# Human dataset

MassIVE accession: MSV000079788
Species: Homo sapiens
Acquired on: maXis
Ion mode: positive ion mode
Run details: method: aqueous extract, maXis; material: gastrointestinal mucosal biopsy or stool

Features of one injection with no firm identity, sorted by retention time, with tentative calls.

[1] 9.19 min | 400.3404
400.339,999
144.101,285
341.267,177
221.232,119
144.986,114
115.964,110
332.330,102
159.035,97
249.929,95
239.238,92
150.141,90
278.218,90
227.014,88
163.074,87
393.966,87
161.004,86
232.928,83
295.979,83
Best ion formula, uncertain: C23H46NO4+.

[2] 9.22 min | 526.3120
341.303,999 C21H41O3+
342.307,253
184.071,158 C5H15NO4P+
167.980,137
339.289,123 C21H39O3+
109.100,91 C8H13+
354.300,87 C21H40NO3+
483.242,79
352.280,73
173.020,62 C3H10O6P+
98.981,58
155.013,57
185.076,55
204.029,50 C10H6NO4+
355.302,50
303.289,49 C18H39O3+
177.109,46
124.934,45
Probably LPS 18:0, C24H48NO9P, as [M+H]+.

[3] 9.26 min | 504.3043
341.303,999 C21H41O3+
120.967,389 C2H2O4P+
461.265,277 C21H43NaO7P+ (loss of C2H5N)
365.295,194
342.310,186
164.008,177
285.274,160
95.087,149
109.101,142 C8H13+
462.259,120 C20H42NNaO7P+ (loss of C3H6)
458.166,117
459.250,110 C21H41NaO7P+ (loss of C2H7N)
417.136,104
259.298,98
461.199,98
139.034,94
181.022,93 C3H11NaO5P+
195.006,91
A weak lead: LPE 18:0, C23H48NO7P, [M+Na]+.

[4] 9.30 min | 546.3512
146.981,999 C2H5NaO4P+
487.277,823 C23H45NaO7P+ (loss of C3H9N)
341.304,777 C21H41O3+
184.072,478
546.351,379 precursor
342.306,205
488.278,204 C22H44NNaO7P+ (loss of C4H10)
104.108,163 C5H14NO+
124.999,122
285.277,94 C18H37O2+
109.098,74
343.308,67
489.289,66
485.267,63
161.052,62
459.240,62
487.350,61 C25H53NaO5P+ (loss of CHNO2)
137.060,56 C8H9O2+
Probably LPC 18:0, C26H54NO7P, as [M+Na]+.

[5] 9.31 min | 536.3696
184.072,999 C5H15NO4P+
104.107,202 C5H14NO+
536.366,169 precursor
291.130,99
146.981,98
273.116,93
353.301,89 C22H41O3+
124.998,80 C2H6O4P+
534.383,75
142.012,74 C5H4NO4+
289.125,74
185.076,73
341.303,73 C21H41O3+
144.038,66
255.102,63
341.337,59 C22H45O2+
221.153,58 C14H21O2+
519.790,57
Probably LPC 19:1, C27H54NO7P, as [M+H]+.

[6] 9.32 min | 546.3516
341.303,999 C21H41O3+
146.981,921 C2H5NaO4P+
487.279,575 C23H45NaO7P+ (loss of C3H9N)
184.073,272
546.351,269 precursor
488.281,211
342.307,155
104.107,101 C5H14NO+
267.269,55 C18H35O+
184.101,50
285.270,48
344.307,46
363.282,43
181.032,42
266.141,40
155.087,39
485.260,39
164.991,39
Probably LPC 18:0, C26H54NO7P, as [M+Na]+.

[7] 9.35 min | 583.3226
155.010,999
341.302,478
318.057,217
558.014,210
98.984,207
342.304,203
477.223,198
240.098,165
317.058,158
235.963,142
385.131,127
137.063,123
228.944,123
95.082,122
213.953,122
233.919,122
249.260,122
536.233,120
Best ion formula, uncertain: C27H52O11P+. A better scan would help confirm this.

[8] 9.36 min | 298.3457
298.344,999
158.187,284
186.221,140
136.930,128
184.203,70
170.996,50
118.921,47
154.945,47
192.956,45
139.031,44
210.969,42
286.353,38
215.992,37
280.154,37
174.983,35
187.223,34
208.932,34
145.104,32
Best ion formula, uncertain: C20H44N+.

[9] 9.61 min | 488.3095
445.266,999 C21H43NaO6P+ (loss of C2H5N)
176.992,767 C3H7NaO5P+
446.277,300
488.311,215 precursor
427.259,157 C21H41NaO5P+ (loss of C2H7NO)
136.931,126
447.272,124
145.996,110 C2H6NNaO3P+
120.965,109
449.282,104
177.993,97
243.001,94
194.976,90
116.976,85
281.884,83
164.004,81
154.939,80
353.203,78
A weak lead: LPE O-18:1, C23H48NO6P, [M+Na]+.

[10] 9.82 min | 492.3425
320.331,999 C22H42N+
321.335,446
338.342,284 C22H44NO+
492.341,249 precursor
418.312,237
155.009,233 C3H8O5P+
463.218,153
184.072,147 C5H15NO4P+
321.210,137
339.333,130
339.218,118
88.096,111
124.940,103
268.272,103
224.979,91
313.209,91
122.110,89
173.016,85
A weak lead: LPE O-20:2, C25H50NO6P, [M+H]+. A better scan would help confirm this.

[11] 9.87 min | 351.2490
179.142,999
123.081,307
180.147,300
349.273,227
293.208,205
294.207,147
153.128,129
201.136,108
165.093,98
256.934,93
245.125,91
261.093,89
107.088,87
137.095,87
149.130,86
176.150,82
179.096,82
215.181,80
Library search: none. No formula scored well. Small ions: 123.081 C8H11O+.

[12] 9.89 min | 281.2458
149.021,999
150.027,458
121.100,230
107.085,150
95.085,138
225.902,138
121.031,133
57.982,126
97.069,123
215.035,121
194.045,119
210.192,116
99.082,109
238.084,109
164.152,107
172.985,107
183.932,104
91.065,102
Best ion formula, uncertain: C18H33O2+. A better scan would help confirm this. Some main peaks are unassigned, so the spectrum may be mixed.

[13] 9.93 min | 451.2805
339.288,999 C21H39O3+
169.025,831 C4H10O5P+
113.000,534 CH6O4P+
340.289,249
369.294,131
265.248,82
187.035,80 C4H12O6P+
170.028,77
109.100,74 C8H13+
135.117,73 C10H15+
121.103,55
95.086,49 C7H11+
149.132,48 C11H17+
137.138,43
341.295,43
370.299,41
125.095,39
195.176,38
[M+H]+ of C22H43O7P; a weak lead is CCCCCCCCC=CCCCCCCCC(=O)OCC(O)COP(=O)(O)OC or something close to it.
Candidates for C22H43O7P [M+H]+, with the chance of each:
CCCCCCCCC=CCCCCCCCC(=O)OCC(O)COP(=O)(O)OC (0.51)
CCCCCCCCC=CCCCCCCCC(=O)OC(CO)COP(=O)(O)OC (0.08)
not listed (0.41)

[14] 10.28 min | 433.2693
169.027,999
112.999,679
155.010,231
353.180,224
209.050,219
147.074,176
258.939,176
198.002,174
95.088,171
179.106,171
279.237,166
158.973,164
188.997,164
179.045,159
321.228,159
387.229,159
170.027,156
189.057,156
Best ion formula, uncertain: C22H42O6P+. A better scan would help confirm this. Some main peaks are unassigned, so the spectrum may be mixed.

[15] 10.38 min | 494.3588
322.345,999 C22H44N+
323.349,320
340.356,214 C22H46NO+
155.010,214 C3H8O5P+
420.323,143 C22H47NO4P+ (loss of C3H6O2)
184.070,114
492.301,99
494.363,87 precursor
212.988,78
156.964,71
414.330,70
491.289,50
343.220,48 C15H36O6P+
112.116,47
286.165,47
421.321,47
267.154,46
198.050,45 C5H13NO5P+
Best ion formula, uncertain: C25H53NO6P+.

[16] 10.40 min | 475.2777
341.303,999 C21H41O3+
475.279,585 precursor
134.981,374 CH5NaO4P+
473.261,344
342.308,241
209.018,177 C4H11NaO6P+
286.283,167
381.298,138 C21H42NaO4+ (loss of CH3O3P)
161.017,118
154.941,106
247.240,98
153.164,97 C11H21+
347.187,96
459.933,96
231.073,94 C8H17NaO4P+
172.972,93
181.080,91
201.128,91 C14H17O+
[M+Na]+ of C22H45O7P; a weak lead is CCCCCCCCCCCCCCCCCC(=O)OCC(O)COP(=O)(O)OC or something close to it.
Candidates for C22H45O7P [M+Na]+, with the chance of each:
CCCCCCCCCCCCCCCCCC(=O)OCC(O)COP(=O)(O)OC (0.40)
not listed (0.60)

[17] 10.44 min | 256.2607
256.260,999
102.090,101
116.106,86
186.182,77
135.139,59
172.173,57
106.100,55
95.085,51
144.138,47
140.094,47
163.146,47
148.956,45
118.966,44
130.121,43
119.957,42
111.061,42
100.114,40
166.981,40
Best ion formula, uncertain: C16H34NO+. A better scan would help confirm this.

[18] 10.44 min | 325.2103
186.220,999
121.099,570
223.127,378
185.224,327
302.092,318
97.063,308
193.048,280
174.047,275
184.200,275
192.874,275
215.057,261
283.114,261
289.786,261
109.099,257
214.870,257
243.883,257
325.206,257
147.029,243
Best ion formula, uncertain: C20H30NaO2+. Another ion of the same compound would help confirm this. Some main peaks are unassigned, so the spectrum may be mixed.

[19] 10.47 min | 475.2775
475.278,999 precursor
341.305,624 C21H41O3+
134.982,238 CH5NaO4P+
342.303,169
209.019,95
457.263,88
381.291,78
341.177,77
443.249,61 C21H41NaO6P+ (loss of CH4O)
95.085,51 C7H11+
342.181,49
176.992,43 C3H7NaO5P+
109.101,42 C8H13+
363.278,41
382.299,41
132.103,37
458.265,37
103.076,35 C5H11O2+
[M+Na]+ of C22H45O7P; a weak lead is CCCCCCCCCCCCCCCCCC(=O)OCC(O)COP(=O)(O)OC or something close to it.
Candidates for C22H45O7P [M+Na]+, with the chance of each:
CCCCCCCCCCCCCCCCCC(=O)OCC(O)COP(=O)(O)OC (0.67)
not listed (0.33)

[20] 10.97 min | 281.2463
133.101,999 C10H13+
147.116,733 C11H15+
161.132,569
105.070,564 C8H9+
109.101,557 C8H13+
95.086,540 C7H11+
119.085,449 C9H11+
107.084,400 C8H11+
163.147,393 C12H19+
245.225,387 C18H29+ (loss of 2 H2O)
123.117,330 C9H15+
135.116,319 C10H15+
175.146,319
97.064,317 C6H9O+
149.022,317
189.161,296
149.132,295 C11H17+
121.101,283 C9H13+
Composition C18H33O2+; not identified further. A better scan would help confirm this.

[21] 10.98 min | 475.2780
475.278,999 precursor
341.302,786 C21H41O3+
134.981,254 CH5NaO4P+
209.018,149 C4H11NaO6P+
342.303,143
307.105,112
251.045,109
176.997,105
443.250,90 C21H41NaO6P+ (loss of CH4O)
363.170,82
363.284,75 C21H40NaO3+
381.295,74 C21H42NaO4+ (loss of CH3O3P)
152.990,69
457.264,69 C22H43NaO6P+ (loss of H2O)
309.980,63
194.946,59
195.949,56
310.965,55
Likely formula C22H45O7P ([M+Na]+, ion C22H45NaO7P+).
Candidates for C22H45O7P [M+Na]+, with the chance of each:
CCCCCCCCCCCCCCCCCC(=O)OCC(O)COP(=O)(O)OC (0.44)
(2-methoxy-3-phosphonooxypropyl) octadecanoate, CCCCCCCCCCCCCCCCCC(=O)OCC(COP(=O)(O)O)OC (0.03)
not listed (0.53)

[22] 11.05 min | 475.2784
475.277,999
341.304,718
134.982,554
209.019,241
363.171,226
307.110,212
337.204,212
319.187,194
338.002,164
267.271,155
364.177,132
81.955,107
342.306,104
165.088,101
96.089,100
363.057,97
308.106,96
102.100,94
Best ion formula, uncertain: C22H45NaO7P+.

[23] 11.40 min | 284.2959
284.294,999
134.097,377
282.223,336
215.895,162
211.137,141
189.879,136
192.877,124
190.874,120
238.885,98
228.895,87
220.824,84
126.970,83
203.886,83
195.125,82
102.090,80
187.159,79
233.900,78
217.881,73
Best ion formula, uncertain: C18H38NO+. A better scan would help confirm this.

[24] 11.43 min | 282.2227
282.222,999 precursor
134.097,767 C9H12N+
210.127,142 C15H16N+ (loss of C5H12)
211.135,116
210.887,104
150.031,87
135.100,84
215.895,77
233.899,65
121.030,64
133.961,59
170.098,59
224.189,55
230.883,52
224.150,49
95.087,44
118.066,41 C8H8N+
156.980,41
[M+H]+ of C20H27N; best candidate, uncertain: DBDPA, CC(C)(C)c1ccc(Nc2ccc(C(C)(C)C)cc2)cc1. A better scan would help confirm this.
Candidates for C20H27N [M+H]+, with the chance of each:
DBDPA, CC(C)(C)c1ccc(Nc2ccc(C(C)(C)C)cc2)cc1 (0.51)
N-phenyl-4-(2,4,4-trimethylpentan-2-yl)aniline, CC(C)(C)CC(C)(C)c1ccc(Nc2ccccc2)cc1 (0.11)
not listed (0.38)

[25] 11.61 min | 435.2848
169.025,999 C4H10O5P+
113.000,696 CH6O4P+
170.025,139
140.981,110
220.054,93
185.014,88
252.074,82
265.098,76
158.996,75
170.993,71
95.080,70
180.007,70
157.984,69
155.013,67
141.959,66
183.989,66
60.068,65
213.008,64
Best ion formula, uncertain: C22H44O6P+. A better scan would help confirm this.
